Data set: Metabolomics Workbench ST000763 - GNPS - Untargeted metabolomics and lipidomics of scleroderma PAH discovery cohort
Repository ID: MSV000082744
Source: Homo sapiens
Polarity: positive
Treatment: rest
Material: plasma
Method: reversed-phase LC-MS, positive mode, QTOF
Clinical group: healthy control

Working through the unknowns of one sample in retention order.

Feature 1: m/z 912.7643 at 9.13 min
589.481 3 C37H65O5+
597.486 3 C39H65O4+
599.502 17 C39H67O4+
601.518 4 C39H69O4+
613.483 9 C39H65O5+
615.495 31
617.515 10 C39H69O5+
877.722 5
895.739 15 C57H99O7+
912.761 100 precursor
ID: Composition C57H102NO7+; not identified further. Likely class: Glycerolipids. (p = 1.00)

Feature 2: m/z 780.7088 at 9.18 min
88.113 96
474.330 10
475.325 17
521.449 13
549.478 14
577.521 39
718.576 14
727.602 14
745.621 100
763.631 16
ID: Composition C48H94NO6+; not identified further.

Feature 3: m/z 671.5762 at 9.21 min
147.119 3
161.132 3
175.146 3
243.211 4 C18H27+
303.233 8 C20H31O2+
367.337 5 C27H43+
369.351 86 C27H45+
636.606 7
640.629 13
671.575 100 precursor
ID: Probably CE 20:5, C47H74O2, as [M+H]+. (p = 0.72)

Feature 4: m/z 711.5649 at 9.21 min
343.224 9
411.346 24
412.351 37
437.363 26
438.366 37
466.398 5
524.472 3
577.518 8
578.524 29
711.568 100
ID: Composition C47H76NaO3+; not identified further. This ion alone may not settle the call.

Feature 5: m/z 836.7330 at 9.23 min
523.474 6 C33H63O4+
537.452 25 C33H61O5+
549.487 20 C35H65O4+
551.499 5
563.464 24
565.483 8 C35H65O5+
591.496 16
819.652 3
819.705 7 C51H95O7+
836.731 100 precursor
ID: Tentative composition C51H98NO7+.

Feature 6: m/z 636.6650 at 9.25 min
268.300 18 C18H38N+
286.312 3 C18H40NO+
296.324 1
368.389 6 C24H50NO+
618.656 27 C42H84NO+
619.629 2
636.666 100 precursor
ID: [M+H]+ of C42H85NO2; a weak lead is N-[(2S,3R)-3-hydroxyoctadecan-2-yl]tetracosanamide, CCCCCCCCCCCCCCCCCCCCCCCC(=O)NC(C)C(O)CCCCCCCCCCCCCCC or something close to it. (p = 0.53).
Candidates for C42H85NO2 [M+H]+, with the chance of each: N-[(2S,3R)-3-hydroxyoctadecan-2-yl]tetracosanamide, CCCCCCCCCCCCCCCCCCCCCCCC(=O)NC(C)C(O)CCCCCCCCCCCCCCC, p=0.53; N-(1-hydroxyoctadecan-2-yl)tetracosanamide, CCCCCCCCCCCCCCCCCCCCCCCC(=O)NC(CO)CCCCCCCCCCCCCCCC, p=0.05; not listed, p=0.42

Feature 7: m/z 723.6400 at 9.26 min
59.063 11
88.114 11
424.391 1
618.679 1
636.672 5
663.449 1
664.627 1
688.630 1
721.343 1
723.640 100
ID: Tentative composition C47H83N2O3+. This ion alone may not settle the call.

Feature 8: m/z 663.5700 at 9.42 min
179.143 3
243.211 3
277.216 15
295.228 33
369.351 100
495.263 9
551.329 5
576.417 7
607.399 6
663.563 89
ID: Formula candidates: C45H75O3+, score 0.58. If right, neutral C45H74O3, [M+H]+. Under C45H75O3+: fragments: 369.351 C27H45+, 295.228 C18H31O3+, 277.216 C18H29O2+.

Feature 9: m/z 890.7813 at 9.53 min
571.473 2
575.502 4 C37H67O4+
577.520 22 C37H69O4+
591.499 69 C37H67O5+
593.513 5 C37H69O5+
603.536 25 C39H71O4+
617.514 30 C39H69O5+
873.753 14 C55H101O7+
890.776 100 precursor
ID: Tentative composition C55H104NO7+.

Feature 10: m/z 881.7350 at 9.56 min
59.063 4
792.548 1
796.650 24 C50H86NO6+
821.570 1
864.721 1
878.988 1
881.733 100 precursor
ID: Tentative composition C55H97N2O6+. This ion alone may not settle the call. (p = 0.73)

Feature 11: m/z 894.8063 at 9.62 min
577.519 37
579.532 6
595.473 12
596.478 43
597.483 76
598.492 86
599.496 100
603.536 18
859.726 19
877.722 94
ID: Tentative composition C55H106NO7+. What was isolated is the M+2 isotope of that ion.

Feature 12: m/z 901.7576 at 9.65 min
59.063 7
102.129 100 C6H16N+
103.088 4
103.132 15
597.777 7
612.885 4
613.891 5
795.637 6
897.684 10
897.709 13
ID: Tentative composition C55H101N2O7+. This ion alone may not settle the call. (p = 0.62)

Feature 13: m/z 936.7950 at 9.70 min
88.113 11
339.290 6 C21H39O3+
615.501 9 C39H67O5+
623.503 8 C41H67O4+
625.519 100 C41H69O4+
627.533 3
663.436 2
919.738 28
ID: Ion C60H106NO6+, likely [M+NH4]+ of C60H102O6; structure open. (p = 0.81)

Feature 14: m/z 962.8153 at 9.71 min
88.113 100
577.519 10 C37H69O4+
601.527 6
651.533 59 C43H71O4+
663.436 13
689.451 10
927.781 11 C62H103O5+
945.761 21
ID: Tentative composition C62H108NO6+. (p = 0.71)

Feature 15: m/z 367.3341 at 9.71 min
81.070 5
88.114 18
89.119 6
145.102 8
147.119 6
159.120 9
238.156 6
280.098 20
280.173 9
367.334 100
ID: Tentative composition C27H43+. This scan alone may not settle the call.

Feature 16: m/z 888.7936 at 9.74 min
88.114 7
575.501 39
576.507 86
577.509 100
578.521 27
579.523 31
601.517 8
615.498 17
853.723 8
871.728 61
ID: Composition C56H104NO6+; not identified further. What was isolated is the M+2 isotope of that ion.

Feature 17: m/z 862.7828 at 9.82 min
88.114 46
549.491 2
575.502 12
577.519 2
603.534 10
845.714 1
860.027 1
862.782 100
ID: Composition C54H104NO6+; not identified further.

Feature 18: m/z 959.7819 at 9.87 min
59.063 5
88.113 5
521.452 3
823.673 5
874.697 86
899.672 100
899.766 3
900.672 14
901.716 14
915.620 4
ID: Tentative composition C61H103N2O6+. This ion alone may not settle the call.

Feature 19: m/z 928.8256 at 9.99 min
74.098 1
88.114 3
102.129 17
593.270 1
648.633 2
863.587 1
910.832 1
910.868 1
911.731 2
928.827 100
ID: Fragments with one fitting formula: 102.129 C6H16N+, 74.098 C4H12N+.

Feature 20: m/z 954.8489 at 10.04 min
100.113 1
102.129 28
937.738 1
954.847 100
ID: Tentative composition C61H112NO6+. Likely class: Glycerolipids. (p = 0.65)

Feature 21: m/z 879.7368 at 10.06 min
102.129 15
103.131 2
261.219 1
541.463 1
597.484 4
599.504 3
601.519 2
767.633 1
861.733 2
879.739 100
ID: Tentative composition C55H100NaO6+.

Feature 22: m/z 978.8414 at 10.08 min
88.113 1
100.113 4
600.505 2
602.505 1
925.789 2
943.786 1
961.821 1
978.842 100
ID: Losses from the precursor: NH3 to 961.821. Fragments with one fitting formula: 100.113 C6H14N+, 88.113 C5H14N+.

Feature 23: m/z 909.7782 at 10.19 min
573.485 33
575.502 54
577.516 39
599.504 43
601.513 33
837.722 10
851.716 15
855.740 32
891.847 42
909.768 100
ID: Tentative composition C58H102NO6+. What was isolated is the M+1 isotope of that ion.

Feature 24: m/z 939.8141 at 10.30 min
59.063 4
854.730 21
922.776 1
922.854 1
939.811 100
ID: Tentative composition C60H108NO6+. What was isolated is the M+1 isotope of that ion. (p = 0.72)

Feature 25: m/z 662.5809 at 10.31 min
147.114 3
161.131 3
287.278 2
365.321 8 C27H41+
367.337 13 C27H43+
369.352 100 C27H45+
645.578 3
662.587 36 precursor
ID: Tentatively the lipid CE 18:4 (C45H72O2, [M+NH4]+). (p = 0.67)

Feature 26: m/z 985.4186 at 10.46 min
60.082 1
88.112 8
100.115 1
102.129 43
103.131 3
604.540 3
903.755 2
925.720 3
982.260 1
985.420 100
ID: Fragments with one fitting formula: 102.129 C6H16N+, 88.112 C5H14N+.

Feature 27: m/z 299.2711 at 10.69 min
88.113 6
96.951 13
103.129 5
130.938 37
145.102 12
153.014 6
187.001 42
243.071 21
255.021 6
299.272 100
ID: Fragments with one fitting formula: 88.113 C5H14N+.

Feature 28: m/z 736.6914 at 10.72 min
88.077 5
88.113 69
178.999 3
369.353 5 C27H45+
370.351 3
431.278 8
683.579 3
701.576 23
719.579 8
736.695 100 precursor
ID: Tentative composition C50H90NO2+. This scan alone may not settle the call. (p = 0.84)

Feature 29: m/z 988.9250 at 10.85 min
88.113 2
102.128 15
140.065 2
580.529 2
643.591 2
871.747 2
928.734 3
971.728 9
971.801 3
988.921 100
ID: Fragments with one fitting formula: 102.128 C6H16N+, 88.113 C5H14N+.

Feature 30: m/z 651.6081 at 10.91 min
81.071 3 C6H9+
189.164 1
243.211 2 C18H27+
287.274 1
301.288 1
349.309 2 C23H41O2+
363.326 20 C24H43O2+
369.351 33 C27H45+
375.325 4 C25H43O2+
651.607 100 precursor
ID: Tentatively the lipid CE 18:1 (C45H78O2, [M+H]+). (p = 0.60)

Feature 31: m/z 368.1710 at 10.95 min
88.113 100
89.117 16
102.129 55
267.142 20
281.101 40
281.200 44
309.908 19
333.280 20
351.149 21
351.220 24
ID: Fragments with one fitting formula: 102.129 C6H16N+, 88.113 C5H14N+.

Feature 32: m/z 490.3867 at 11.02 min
83.086 4 C6H11+
88.113 9 C5H14N+
100.112 48 C6H14N+
102.128 4 C6H16N+
369.351 7 C27H45+
370.354 27
391.281 3
455.332 3
473.300 2
490.388 100 precursor
ID: Ion C30H52NO4+, likely [M+H]+ of C30H51NO4; structure open. This scan alone may not settle the call. (p = 0.79)

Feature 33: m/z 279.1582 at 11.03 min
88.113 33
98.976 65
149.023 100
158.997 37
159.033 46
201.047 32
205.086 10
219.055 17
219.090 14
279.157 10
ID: Reads as calcium adduct ion (CaC10H27N2O4+). (p = 0.73)

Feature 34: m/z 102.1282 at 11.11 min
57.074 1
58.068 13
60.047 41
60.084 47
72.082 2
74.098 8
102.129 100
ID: Tentative composition C6H16N+. Possibly formed in the source. Much of the strong signal is not assigned to this ion.
